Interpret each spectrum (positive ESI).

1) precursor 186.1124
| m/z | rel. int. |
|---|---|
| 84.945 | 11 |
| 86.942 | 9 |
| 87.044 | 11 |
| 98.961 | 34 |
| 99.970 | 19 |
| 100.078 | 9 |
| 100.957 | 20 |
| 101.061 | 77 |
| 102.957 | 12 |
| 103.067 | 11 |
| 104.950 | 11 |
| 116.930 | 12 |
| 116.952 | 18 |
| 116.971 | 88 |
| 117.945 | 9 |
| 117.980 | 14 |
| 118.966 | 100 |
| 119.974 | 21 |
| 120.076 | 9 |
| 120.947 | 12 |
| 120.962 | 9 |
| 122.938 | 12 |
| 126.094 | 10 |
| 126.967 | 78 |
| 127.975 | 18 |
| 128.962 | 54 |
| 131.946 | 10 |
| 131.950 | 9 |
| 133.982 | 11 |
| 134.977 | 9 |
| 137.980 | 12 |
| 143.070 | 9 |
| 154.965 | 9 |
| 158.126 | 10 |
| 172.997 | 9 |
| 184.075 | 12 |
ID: Ion formula probably C9H16NO3+. The call may need more than this one scan. Much of the strong signal is not assigned to this ion. tR 12.3 min.

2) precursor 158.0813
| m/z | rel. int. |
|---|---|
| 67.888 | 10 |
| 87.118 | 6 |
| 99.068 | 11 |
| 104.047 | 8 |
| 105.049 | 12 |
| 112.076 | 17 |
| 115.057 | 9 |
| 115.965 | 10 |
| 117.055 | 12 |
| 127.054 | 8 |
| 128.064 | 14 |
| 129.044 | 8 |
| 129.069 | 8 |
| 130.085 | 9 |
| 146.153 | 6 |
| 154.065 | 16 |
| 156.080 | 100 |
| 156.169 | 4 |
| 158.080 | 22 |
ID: Mass differences fit CH2O2 to 112.076. Ion formula probably C7H12NO3+. This scan alone may not settle the call. Much of the strong signal is not assigned to this ion. tR 13.6 min.

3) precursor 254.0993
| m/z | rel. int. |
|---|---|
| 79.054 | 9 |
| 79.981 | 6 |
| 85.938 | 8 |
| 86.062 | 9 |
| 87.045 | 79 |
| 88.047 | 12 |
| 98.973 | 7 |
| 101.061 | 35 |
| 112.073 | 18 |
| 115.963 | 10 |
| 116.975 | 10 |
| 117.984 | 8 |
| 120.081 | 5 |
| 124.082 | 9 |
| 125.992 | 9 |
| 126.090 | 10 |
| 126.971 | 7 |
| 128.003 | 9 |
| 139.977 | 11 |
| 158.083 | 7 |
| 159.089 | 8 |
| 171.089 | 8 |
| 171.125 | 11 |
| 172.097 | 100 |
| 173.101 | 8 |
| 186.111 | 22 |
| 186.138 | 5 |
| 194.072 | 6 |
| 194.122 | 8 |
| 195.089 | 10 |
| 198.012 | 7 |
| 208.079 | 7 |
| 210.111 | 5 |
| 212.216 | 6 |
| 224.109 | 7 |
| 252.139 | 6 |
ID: [M+Na]+ of C10H17NO5; best candidate, uncertain: 2-[acetyl(2-acetyloxyethyl)amino]ethyl acetate, CC(=O)OCCN(CCOC(C)=O)C(C)=O. This scan alone may not settle the call. tR 13.5 min.
Ranked candidates for C10H17NO5 [M+Na]+: 2-[acetyl(2-acetyloxyethyl)amino]ethyl acetate, CC(=O)OCCN(CCOC(C)=O)C(C)=O (59%); other (41%)

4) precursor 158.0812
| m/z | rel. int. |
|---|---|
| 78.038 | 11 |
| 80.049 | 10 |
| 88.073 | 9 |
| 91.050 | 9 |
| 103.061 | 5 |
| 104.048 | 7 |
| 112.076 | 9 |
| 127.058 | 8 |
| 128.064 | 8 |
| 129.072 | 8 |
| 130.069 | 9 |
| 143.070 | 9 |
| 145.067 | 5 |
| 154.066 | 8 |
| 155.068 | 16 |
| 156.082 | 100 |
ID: Ion formula probably C7H12NO3+. This scan alone may not settle the call. Much of the strong signal is not assigned to this ion. tR 12.5 min.

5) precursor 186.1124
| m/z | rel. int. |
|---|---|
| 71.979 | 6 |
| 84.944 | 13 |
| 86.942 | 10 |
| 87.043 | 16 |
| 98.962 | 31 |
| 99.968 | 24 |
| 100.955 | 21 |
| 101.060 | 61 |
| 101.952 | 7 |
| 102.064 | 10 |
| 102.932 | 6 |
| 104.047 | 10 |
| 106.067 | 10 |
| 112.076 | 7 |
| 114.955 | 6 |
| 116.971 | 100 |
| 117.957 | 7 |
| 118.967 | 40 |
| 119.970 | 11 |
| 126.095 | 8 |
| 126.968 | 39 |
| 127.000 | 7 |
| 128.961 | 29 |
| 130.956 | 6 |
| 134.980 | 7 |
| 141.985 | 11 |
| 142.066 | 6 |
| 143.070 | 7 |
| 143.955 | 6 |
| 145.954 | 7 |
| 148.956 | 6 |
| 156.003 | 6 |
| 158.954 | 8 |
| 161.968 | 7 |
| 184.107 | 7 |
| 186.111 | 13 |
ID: Ion formula probably C9H16NO3+. The call may need more than this one scan. Much of the strong signal is not assigned to this ion. tR 13.4 min.

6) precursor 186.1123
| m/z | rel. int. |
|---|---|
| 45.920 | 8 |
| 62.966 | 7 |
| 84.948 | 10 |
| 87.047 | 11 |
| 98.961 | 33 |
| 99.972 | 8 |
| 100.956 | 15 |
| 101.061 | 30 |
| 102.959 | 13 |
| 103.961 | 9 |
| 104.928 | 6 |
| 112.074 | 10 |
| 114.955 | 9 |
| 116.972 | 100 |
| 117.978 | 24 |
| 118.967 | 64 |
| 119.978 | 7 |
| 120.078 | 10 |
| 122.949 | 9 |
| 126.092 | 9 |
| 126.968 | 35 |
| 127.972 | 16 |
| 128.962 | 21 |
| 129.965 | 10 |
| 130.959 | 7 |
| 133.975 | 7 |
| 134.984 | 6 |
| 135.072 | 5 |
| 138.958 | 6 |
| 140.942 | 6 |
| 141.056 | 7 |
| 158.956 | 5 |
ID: Ion formula probably C9H16NO3+. The call may need more than this one scan. Much of the strong signal is not assigned to this ion. tR 12.8 min.

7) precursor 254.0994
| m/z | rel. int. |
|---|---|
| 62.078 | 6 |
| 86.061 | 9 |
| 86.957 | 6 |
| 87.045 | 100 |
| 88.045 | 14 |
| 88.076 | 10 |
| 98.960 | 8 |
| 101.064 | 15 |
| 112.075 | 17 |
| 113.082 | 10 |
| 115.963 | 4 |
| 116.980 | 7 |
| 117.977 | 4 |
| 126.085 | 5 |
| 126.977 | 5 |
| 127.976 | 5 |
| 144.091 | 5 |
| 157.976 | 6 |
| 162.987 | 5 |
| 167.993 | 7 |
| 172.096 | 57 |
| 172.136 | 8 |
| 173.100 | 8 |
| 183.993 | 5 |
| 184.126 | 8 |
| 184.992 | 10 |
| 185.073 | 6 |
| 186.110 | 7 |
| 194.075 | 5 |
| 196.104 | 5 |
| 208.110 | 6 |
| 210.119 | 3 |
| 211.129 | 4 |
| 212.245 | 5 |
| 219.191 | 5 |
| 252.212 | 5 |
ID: [M+Na]+ of C10H17NO5; best candidate, uncertain: 2-[acetyl(2-acetyloxyethyl)amino]ethyl acetate, CC(=O)OCCN(CCOC(C)=O)C(C)=O. This scan alone may not settle the call. tR 12.4 min.
Ranked candidates for C10H17NO5 [M+Na]+: 2-[acetyl(2-acetyloxyethyl)amino]ethyl acetate, CC(=O)OCCN(CCOC(C)=O)C(C)=O (59%); other (41%)

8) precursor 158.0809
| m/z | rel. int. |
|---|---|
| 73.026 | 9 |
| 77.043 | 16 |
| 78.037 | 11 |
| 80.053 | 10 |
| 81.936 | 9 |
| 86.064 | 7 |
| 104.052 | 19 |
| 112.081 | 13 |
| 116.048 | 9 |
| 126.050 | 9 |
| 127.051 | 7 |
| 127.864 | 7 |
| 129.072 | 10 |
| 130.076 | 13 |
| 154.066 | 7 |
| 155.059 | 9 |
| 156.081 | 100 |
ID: Ion formula probably C7H12NO3+. This scan alone may not settle the call. Much of the strong signal is not assigned to this ion. tR 13.0 min.

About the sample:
Source given for the study: environmental samples
Instrument: maXis
Preparation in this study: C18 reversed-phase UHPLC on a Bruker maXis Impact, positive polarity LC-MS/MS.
Setting: cave
Material: bacterial isolate
Study: Cave Bacteria Metabolic Profiling
Repository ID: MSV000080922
